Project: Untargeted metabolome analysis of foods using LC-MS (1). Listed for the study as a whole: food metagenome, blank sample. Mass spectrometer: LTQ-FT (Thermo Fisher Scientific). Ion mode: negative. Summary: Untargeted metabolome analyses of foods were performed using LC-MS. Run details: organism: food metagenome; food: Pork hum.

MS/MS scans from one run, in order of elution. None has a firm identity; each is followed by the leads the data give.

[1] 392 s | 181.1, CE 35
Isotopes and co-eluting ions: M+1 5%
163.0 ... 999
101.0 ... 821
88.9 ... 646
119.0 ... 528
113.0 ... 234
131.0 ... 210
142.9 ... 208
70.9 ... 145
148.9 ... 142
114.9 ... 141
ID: Best ion formula, uncertain: C6H13O6-. This spectrum alone may not be enough to confirm it.

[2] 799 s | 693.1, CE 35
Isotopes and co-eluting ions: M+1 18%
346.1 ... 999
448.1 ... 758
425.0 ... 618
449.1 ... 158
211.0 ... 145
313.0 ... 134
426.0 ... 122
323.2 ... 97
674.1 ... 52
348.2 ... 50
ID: Best ion formula, uncertain: C20H27N10O14P2-. This spectrum alone may not be enough to confirm it. (p = 0.67).
Possible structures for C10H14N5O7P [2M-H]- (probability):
- adenosine 5'-monophosphate, Nc1ncnc2c1ncn2C1OC(COP(=O)(O)O)C(O)C1O 0.30
- not listed 0.70

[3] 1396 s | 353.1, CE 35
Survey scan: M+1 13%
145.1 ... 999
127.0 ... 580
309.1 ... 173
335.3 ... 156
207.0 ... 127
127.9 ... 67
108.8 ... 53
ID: Best ion formula, uncertain: C15H21N4O6-. This spectrum alone may not be enough to confirm it. (p = 0.74).
Possible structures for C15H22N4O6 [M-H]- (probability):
- CC(NC(=O)CNC(=O)C1CCCN1C(=O)C1CCC(=O)N1)C(=O)O (in silico) 0.13
- not listed 0.87
